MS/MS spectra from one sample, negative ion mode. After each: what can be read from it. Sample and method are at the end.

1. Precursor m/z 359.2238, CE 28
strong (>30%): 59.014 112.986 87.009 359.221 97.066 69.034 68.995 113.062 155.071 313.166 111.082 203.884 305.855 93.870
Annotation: Best ion formula, uncertain: C22H31O4-. The spectrum may be mixed. RT = 3.3 min

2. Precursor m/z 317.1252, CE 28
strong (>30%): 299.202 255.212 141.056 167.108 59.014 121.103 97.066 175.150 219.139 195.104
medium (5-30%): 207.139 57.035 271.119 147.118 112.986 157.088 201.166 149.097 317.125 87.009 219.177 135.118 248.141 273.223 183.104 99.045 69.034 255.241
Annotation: Best ion formula, uncertain: C14H21O8-. This ion alone may not settle the call. The spectrum may be mixed. RT = 3.4 min

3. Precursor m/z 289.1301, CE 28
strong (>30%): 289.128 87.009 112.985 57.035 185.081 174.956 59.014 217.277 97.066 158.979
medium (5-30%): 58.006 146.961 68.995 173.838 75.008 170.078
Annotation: Probably not a sample metabolite as such: magnesium adduct ion, MgC12H24NO3Cl-. RT = 3.4 min

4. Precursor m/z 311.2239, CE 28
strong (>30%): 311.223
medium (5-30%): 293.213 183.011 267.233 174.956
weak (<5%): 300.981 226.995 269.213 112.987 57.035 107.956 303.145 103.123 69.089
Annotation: Precursor loses H2O to 293.213, CO2 to 267.233. Ion C18H31O4-, likely [M-H]- of C18H32O4; structure open. The spectrum may be mixed. RT = 3.4 min

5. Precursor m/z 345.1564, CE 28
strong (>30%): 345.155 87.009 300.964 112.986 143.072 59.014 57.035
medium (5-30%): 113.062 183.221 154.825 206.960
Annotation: Probably not a sample metabolite as such: magnesium adduct ion, MgC15H28NO4Cl-. RT = 3.4 min

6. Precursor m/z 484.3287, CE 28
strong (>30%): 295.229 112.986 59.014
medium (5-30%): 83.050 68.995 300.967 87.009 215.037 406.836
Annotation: Best ion formula, uncertain: C26H46NO7-. RT = 3.4 min

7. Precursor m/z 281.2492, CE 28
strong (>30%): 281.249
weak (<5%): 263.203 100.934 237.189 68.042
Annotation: Best ion formula, uncertain: C18H33O2-. May be an in-source fragment. RT = 3.4 min

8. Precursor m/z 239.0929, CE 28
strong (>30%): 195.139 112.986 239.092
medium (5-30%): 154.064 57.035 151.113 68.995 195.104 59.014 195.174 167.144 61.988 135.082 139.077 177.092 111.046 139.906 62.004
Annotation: Ion C12H15O5-, likely [M-H]- of C12H16O5; structure open. Some main peaks are unassigned, so the spectrum may be mixed. The spectrum may be mixed. RT = 3.4 min

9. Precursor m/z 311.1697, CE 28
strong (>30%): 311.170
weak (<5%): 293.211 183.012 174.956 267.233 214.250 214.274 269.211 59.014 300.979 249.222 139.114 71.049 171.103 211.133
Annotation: Best ion formula, uncertain: C17H27O3S-. This spectrum alone may not be enough to confirm it. The spectrum may be mixed. RT = 3.4 min

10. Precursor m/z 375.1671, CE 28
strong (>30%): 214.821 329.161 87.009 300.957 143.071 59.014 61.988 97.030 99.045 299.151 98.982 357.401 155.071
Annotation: Precursor loses CH2O2 to 329.161. Best ion formula, uncertain: C17H27O9-. This spectrum alone may not be enough to confirm it. The spectrum may be mixed. RT = 3.4 min

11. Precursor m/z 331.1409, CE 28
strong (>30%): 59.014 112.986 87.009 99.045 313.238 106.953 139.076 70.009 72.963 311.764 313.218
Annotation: Best ion formula, uncertain: C15H23O8-. The spectrum may be mixed. RT = 3.4 min

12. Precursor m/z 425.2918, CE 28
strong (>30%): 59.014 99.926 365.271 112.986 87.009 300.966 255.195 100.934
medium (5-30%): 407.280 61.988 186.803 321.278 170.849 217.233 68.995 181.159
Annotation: Precursor loses C2H4O2 to 365.271. Small ions: 87.009 C3H3O3-, 59.014 C2H3O2-. The spectrum may be mixed. RT = 3.5 min

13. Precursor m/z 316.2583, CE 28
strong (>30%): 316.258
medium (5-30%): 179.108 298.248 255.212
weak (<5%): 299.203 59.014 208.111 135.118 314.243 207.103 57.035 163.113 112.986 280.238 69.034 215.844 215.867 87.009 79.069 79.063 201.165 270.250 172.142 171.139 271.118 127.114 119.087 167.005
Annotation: Precursor loses H2O to 298.248. Ion formula C18H35O4-; adduct and structure open. The selected precursor is its M+1 isotope peak. RT = 3.5 min

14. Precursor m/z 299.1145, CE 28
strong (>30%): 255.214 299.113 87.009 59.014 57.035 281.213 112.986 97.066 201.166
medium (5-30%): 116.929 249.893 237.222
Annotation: Best ion formula, uncertain: C14H19O7-. This ion alone may not settle the call. The spectrum may be mixed. RT = 3.5 min

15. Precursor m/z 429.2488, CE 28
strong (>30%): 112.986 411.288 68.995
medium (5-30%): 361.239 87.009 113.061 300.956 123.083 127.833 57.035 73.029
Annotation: Best ion formula, uncertain: C20H36F3O6-. This ion alone may not settle the call. The spectrum may be mixed. RT = 3.5 min

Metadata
Organism or sample type: Mus musculus
Instrument: Thermo Q Exactive HF hybrid Orbitrap
Sample metadata: material: liver; medium: standard chow diet
Project: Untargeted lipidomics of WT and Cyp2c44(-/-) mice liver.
